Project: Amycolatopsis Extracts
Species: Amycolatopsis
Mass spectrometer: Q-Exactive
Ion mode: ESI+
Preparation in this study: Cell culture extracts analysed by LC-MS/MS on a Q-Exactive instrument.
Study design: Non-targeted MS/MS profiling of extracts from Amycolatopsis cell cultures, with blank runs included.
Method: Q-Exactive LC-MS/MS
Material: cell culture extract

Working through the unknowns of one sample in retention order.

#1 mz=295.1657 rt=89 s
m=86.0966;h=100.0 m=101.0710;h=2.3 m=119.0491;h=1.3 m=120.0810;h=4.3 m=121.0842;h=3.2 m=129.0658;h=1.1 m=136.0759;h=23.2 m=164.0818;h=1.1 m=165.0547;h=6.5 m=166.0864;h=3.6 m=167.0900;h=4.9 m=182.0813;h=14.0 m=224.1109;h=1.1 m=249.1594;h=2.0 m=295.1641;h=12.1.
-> [M+H]+ of C15H22N2O4; a weak lead is H-Leu-Tyr-OH, CC(C)CC(N)C(=O)NC(Cc1ccc(O)cc1)C(=O)O or something close to it. Likely class: Carboxylic acids and derivatives.
Possible structures for C15H22N2O4 [M+H]+ (probability): H-Leu-Tyr-OH, CC(C)CC(N)C(=O)NC(Cc1ccc(O)cc1)C(=O)O 0.64 | Ile-Tyr, CCC(C)C(N)C(=O)NC(Cc1ccc(O)cc1)C(=O)O 0.11 | not listed 0.25
Peak formulas, by exact mass: m/z 295.1641 C15H23N2O4+ precursor | m/z 182.0813 C9H12NO3+ | m/z 165.0547 C9H9O3+ | m/z 136.0759 C8H10NO+ | m/z 120.0810 C8H10N+ | m/z 86.0966 C5H12N+

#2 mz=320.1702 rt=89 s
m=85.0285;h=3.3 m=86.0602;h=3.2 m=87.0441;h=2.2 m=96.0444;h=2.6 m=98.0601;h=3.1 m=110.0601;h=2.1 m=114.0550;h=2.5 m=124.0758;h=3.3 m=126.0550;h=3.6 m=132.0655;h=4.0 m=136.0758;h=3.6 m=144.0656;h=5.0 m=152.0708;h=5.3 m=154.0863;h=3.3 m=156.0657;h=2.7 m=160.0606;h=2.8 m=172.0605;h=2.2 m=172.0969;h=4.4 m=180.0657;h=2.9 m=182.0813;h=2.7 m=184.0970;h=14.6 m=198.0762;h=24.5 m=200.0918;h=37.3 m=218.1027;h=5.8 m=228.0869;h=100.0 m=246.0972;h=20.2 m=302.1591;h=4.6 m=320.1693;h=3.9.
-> C14H26NO7+; most likely C14H25NO7 as [M+H]+. No structure assigned. Some main peaks are unassigned, so the spectrum may be mixed.

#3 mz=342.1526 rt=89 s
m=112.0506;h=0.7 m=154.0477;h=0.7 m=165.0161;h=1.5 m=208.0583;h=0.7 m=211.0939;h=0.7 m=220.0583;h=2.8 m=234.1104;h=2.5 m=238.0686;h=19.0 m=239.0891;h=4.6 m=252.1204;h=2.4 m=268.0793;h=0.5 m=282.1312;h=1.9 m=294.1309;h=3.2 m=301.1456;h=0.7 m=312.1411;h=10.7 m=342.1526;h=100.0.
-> Tentative composition C14H25NNaO7+. This ion alone may not settle the call.
Peak formulas, by exact mass: m/z 342.1526 C14H25NNaO7+ precursor | m/z 312.1411 C13H23NNaO6+ loss of CH2O | m/z 294.1309 C13H21NNaO5+ loss of CH4O2 | m/z 282.1312 C12H21NNaO5+ loss of C2H4O2 | m/z 252.1204 C11H19NNaO4+ loss of C3H6O3 | m/z 239.0891 C10H16NaO5+ | m/z 238.0686 C9H13NNaO5+ | m/z 234.1104 C11H17NNaO3+ | m/z 165.0161 C6H6NaO4+

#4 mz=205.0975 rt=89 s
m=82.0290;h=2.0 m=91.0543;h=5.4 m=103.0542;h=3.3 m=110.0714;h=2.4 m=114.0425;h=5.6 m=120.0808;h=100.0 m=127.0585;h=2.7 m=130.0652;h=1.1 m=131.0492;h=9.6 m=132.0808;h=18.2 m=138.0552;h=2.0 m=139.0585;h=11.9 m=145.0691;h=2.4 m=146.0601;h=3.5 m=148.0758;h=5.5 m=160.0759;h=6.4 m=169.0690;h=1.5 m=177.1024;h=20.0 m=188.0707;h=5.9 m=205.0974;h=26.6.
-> [M+H]+ of C11H12N2O2; a weak lead is O=C1CNC(=O)C(Cc2ccccc2)N1 or something close to it. Likely class: Carboxylic acids and derivatives.
Possible structures for C11H12N2O2 [M+H]+ (probability): O=C1CNC(=O)C(Cc2ccccc2)N1 0.57 | not listed 0.43
Peak formulas, by exact mass: m/z 205.0974 C11H13N2O2+ precursor | m/z 188.0707 C11H10NO2+ loss of NH3 | m/z 177.1024 C10H13N2O+ loss of CO | m/z 160.0759 C10H10NO+ loss of CH3NO | m/z 148.0758 C9H10NO+ loss of C2H3NO | m/z 132.0808 C9H10N+ loss of C2H3NO2 | m/z 131.0492 C9H7O+ loss of C2H6N2O | m/z 120.0808 C8H10N+ loss of C3H3NO2 | m/z 91.0543 C7H7+

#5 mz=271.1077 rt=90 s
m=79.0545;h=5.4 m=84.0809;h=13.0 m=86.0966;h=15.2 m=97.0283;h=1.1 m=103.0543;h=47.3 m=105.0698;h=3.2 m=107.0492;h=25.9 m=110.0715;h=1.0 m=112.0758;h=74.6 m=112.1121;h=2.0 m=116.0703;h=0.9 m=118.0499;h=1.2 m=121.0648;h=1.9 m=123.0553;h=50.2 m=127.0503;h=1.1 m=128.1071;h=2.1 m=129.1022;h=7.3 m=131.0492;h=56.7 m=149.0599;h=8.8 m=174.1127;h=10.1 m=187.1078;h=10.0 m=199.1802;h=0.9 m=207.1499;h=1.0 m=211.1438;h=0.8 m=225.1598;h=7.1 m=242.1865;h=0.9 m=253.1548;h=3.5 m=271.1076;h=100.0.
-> Tentative composition C15H15N2O3+. This ion alone may not settle the call.
Peak formulas, by exact mass: m/z 271.1076 C15H15N2O3+ precursor | m/z 149.0599 C9H9O2+ | m/z 131.0492 C9H7O+ | m/z 123.0553 C6H7N2O+ | m/z 112.0758 C6H10NO+ | m/z 107.0492 C7H7O+ | m/z 105.0698 C8H9+ | m/z 103.0543 C8H7+ | m/z 84.0809 C5H10N+ | m/z 79.0545 C6H7+

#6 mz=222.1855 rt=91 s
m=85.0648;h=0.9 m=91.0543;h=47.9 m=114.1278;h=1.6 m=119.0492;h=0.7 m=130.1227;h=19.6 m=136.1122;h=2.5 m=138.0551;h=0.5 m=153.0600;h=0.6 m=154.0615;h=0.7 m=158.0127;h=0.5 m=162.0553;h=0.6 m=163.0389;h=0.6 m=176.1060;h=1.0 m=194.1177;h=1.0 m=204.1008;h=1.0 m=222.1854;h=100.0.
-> C14H24NO+; most likely C14H24NO as [M]+. No structure assigned. Likely class: Benzene and substituted derivatives.
Possible structures for C14H24NO [M]+ (probability): C[N+](C)(CCCCCO)Cc1ccccc1 (in silico) 0.19 | not listed 0.81
Peak formulas, by exact mass: m/z 222.1854 C14H24NO+ precursor | m/z 136.1122 C9H14N+ loss of C5H10O | m/z 130.1227 C7H16NO+ loss of C7H8 | m/z 91.0543 C7H7+

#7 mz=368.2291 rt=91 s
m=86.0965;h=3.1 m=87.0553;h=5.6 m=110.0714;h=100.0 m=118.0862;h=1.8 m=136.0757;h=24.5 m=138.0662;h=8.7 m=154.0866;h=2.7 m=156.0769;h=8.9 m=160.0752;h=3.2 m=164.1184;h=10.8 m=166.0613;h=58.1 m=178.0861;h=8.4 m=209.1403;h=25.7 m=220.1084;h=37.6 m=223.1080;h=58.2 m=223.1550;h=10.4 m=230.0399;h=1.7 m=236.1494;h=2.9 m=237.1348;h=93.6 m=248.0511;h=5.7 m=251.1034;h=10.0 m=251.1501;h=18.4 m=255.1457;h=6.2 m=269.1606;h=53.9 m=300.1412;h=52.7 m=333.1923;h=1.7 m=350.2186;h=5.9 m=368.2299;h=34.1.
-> [M+H]+ of C17H29N5O4; a weak lead is CC(C)CC(NC(=O)C(Cc1cnc[nH]1)NC(=O)C(N)C(C)C)C(=O)O or something close to it. Likely class: Polypeptides.
Possible structures for C17H29N5O4 [M+H]+ (probability): CCC(C)C(NC(=O)C(Cc1cnc[nH]1)NC(=O)C(N)C(C)C)C(=O)O 0.12 | CC(C)CC(NC(=O)C(Cc1cnc[nH]1)NC(=O)C(N)C(C)C)C(=O)O 0.12 | not listed 0.76
Peak formulas, by exact mass: m/z 368.2299 C17H30N5O4+ precursor | m/z 350.2186 C17H28N5O3+ loss of H2O | m/z 269.1606 C12H21N4O3+ loss of C5H9NO | m/z 255.1457 C11H19N4O3+ | m/z 251.1501 C12H19N4O2+ | m/z 251.1034 C12H15N2O4+ | m/z 237.1348 C11H17N4O2+ | m/z 223.1550 C11H19N4O+ | m/z 223.1080 C11H15N2O3+ | m/z 220.1084 C11H14N3O2+ | m/z 209.1403 C10H17N4O+ | m/z 178.0861 C10H12NO2+ | m/z 166.0613 C7H8N3O2+ | m/z 164.1184 C9H14N3+ | m/z 156.0769 C6H10N3O2+ | m/z 138.0662 C6H8N3O+ | m/z 136.0757 C8H10NO+ | m/z 110.0714 C5H8N3+ | m/z 87.0553 C3H7N2O+

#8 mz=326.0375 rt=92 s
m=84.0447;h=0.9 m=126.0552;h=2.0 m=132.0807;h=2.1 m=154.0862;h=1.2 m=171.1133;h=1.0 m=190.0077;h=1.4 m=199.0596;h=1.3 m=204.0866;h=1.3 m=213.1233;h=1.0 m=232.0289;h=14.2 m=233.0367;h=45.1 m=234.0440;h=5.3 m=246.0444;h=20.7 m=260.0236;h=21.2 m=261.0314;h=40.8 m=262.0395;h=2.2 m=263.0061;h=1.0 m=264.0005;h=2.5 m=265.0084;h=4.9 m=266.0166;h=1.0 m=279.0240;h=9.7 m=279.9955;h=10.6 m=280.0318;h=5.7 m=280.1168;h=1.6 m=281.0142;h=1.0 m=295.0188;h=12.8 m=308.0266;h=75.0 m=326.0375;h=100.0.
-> Likely Urothion, CSc1c(C(O)CO)sc2nc3nc(N)[nH]c(=O)c3nc12 (C11H11N5O3S2, [M+H]+). Likely class: Pteridines and derivatives.
Possible structures for C11H11N5O3S2 [M+H]+ (probability): Urothion, CSc1c(C(O)CO)sc2nc3nc(N)[nH]c(=O)c3nc12 0.76 | not listed 0.24
Peak formulas, by exact mass: m/z 326.0375 C11H12N5O3S2+ precursor | m/z 308.0266 C11H10N5O2S2+ loss of H2O | m/z 295.0188 C10H9N5O2S2+• | m/z 280.0318 C10H10N5OS2+ loss of CH2O2 | m/z 279.9955 C9H6N5O2S2+ loss of C2H6O | m/z 279.0240 C10H9N5OS2+• | m/z 261.0314 C10H7N5O2S+• | m/z 260.0236 C10H6N5O2S+ loss of CH6OS | m/z 246.0444 C10H8N5OS+ loss of CH4O2S | m/z 234.0440 C9H8N5OS+ loss of C2H4O2S | m/z 232.0289 C9H6N5OS+ loss of C2H6O2S

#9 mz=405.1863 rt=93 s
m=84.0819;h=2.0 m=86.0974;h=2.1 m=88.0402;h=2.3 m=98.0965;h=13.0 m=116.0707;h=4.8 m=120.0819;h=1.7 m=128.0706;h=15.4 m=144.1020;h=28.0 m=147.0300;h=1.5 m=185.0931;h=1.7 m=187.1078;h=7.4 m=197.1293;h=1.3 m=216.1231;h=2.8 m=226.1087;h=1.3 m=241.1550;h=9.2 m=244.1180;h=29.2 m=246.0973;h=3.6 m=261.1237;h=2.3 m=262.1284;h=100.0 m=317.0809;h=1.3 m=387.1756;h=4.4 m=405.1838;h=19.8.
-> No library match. Formula candidates: C17H29N2O9+, score 0.72. If right, neutral C17H28N2O9, [M+H]+. Under C17H29N2O9+: peaks explained: 387.1756 C17H27N2O8+, 262.1284 C11H20NO6+, 244.1180 C11H18NO5+, 241.1550 C12H21N2O3+, 187.1078 C8H15N2O3+, 144.1020 C7H14NO2+, 128.0706 C6H10NO2+, 116.0707 C5H10NO2+, 98.0965 C6H12N+.

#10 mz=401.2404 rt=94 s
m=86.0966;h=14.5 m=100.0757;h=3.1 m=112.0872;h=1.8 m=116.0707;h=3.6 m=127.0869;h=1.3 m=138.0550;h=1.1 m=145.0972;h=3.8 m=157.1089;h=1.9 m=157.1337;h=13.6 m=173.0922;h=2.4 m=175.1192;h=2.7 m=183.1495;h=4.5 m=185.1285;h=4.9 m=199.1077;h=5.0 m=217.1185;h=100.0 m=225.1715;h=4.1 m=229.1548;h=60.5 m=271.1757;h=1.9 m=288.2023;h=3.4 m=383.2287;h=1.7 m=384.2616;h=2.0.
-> C18H33N4O6+; most likely C18H32N4O6 as [M+H]+. No structure assigned.
Possible structures for C18H32N4O6 [M+H]+ (probability): CCC(C)C(NC(=O)C(C)N)C(=O)N1CCCC1C(=O)NC(C(=O)O)C(C)O (in silico) 0.09 | CC(C)CC(NC(=O)C(C)N)C(=O)N1CCCC1C(=O)NC(C(=O)O)C(C)O (in silico) 0.08 | Ala-Leu-Thr-Pro, CC(C)CC(NC(=O)C(C)N)C(=O)NC(C(=O)N1CCCC1C(=O)O)C(C)O 0.03 | not listed 0.80
Peak formulas, by exact mass: m/z 229.1548 C11H21N2O3+ | m/z 225.1715 C11H21N4O+ | m/z 217.1185 C9H17N2O4+ | m/z 199.1077 C9H15N2O3+ | m/z 185.1285 C9H17N2O2+ | m/z 183.1495 C10H19N2O+ | m/z 157.1337 C8H17N2O+ | m/z 86.0966 C5H12N+

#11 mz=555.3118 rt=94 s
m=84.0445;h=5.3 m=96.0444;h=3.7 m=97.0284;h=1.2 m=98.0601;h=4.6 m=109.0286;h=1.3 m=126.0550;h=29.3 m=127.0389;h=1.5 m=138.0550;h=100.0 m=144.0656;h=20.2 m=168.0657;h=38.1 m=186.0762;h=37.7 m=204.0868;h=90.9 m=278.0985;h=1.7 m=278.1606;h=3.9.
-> Tentative composition C24H47N2O12+.
Peak formulas, by exact mass: m/z 204.0868 C8H14NO5+ | m/z 186.0762 C8H12NO4+ | m/z 168.0657 C8H10NO3+ | m/z 144.0656 C6H10NO3+ | m/z 138.0550 C7H8NO2+ | m/z 126.0550 C6H8NO2+ | m/z 98.0601 C5H8NO+ | m/z 84.0445 C4H6NO+

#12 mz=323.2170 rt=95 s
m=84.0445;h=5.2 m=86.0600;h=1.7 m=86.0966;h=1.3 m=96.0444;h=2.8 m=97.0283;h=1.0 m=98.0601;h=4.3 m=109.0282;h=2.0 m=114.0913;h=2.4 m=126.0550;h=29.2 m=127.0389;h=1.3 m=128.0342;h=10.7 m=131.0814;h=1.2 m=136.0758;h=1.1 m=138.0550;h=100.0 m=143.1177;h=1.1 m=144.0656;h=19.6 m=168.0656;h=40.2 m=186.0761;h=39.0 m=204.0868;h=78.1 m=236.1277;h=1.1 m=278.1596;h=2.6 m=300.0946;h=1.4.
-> Tentative composition C14H31N2O6+.
Peak formulas, by exact mass: m/z 168.0656 C8H10NO3+ | m/z 144.0656 C6H10NO3+ | m/z 138.0550 C7H8NO2+ | m/z 128.0342 C5H6NO3+ | m/z 126.0550 C6H8NO2+ | m/z 98.0601 C5H8NO+ | m/z 84.0445 C4H6NO+

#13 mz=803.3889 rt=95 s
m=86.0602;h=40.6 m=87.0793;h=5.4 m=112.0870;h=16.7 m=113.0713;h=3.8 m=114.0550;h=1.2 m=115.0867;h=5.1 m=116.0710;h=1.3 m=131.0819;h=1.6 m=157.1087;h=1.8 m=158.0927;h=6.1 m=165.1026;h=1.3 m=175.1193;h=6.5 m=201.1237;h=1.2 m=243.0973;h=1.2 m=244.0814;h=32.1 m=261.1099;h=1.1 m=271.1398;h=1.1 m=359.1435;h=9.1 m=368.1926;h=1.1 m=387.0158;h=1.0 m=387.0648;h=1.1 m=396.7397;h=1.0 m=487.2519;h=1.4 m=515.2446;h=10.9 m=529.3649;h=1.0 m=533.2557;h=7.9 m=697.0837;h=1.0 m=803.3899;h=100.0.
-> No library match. No formula scored well. Small ions: 115.0867 C5H11N2O+, 113.0713 C5H9N2O+, 86.0602 C4H8NO+.

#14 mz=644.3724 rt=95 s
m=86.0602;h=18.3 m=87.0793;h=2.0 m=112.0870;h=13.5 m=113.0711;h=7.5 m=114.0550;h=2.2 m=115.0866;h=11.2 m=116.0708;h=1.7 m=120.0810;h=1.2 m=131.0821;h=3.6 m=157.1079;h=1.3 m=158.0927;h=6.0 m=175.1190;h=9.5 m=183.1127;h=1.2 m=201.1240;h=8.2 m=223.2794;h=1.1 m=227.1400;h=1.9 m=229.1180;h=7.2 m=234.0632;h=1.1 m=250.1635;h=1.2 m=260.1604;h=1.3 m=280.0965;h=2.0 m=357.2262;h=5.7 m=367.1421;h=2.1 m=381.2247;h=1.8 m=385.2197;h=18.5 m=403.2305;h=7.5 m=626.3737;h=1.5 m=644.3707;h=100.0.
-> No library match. No formula scored well. Small ions: 157.1079 C6H13N4O+, 120.0810 C8H10N+, 116.0708 C5H10NO2+, 115.0866 C5H11N2O+, 114.0550 C5H8NO2+, 113.0711 C5H9N2O+, 86.0602 C4H8NO+.

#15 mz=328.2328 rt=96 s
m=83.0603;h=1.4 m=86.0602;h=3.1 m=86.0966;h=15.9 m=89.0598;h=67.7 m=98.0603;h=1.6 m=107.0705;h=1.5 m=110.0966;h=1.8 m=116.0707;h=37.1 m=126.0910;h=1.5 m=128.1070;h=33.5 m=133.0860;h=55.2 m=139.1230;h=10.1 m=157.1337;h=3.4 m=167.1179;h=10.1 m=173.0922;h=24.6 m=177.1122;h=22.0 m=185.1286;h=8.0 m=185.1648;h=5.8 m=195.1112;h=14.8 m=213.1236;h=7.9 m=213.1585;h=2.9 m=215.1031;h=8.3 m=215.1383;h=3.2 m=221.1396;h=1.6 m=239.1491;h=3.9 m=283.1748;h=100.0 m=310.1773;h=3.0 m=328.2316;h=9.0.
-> Tentative composition C14H34NO7+.
Peak formulas, by exact mass: m/z 328.2316 C14H34NO7+ precursor | m/z 283.1748 C12H27O7+ loss of C2H7N | m/z 177.1122 C8H17O4+ | m/z 133.0860 C6H13O3+ | m/z 89.0598 C4H9O2+
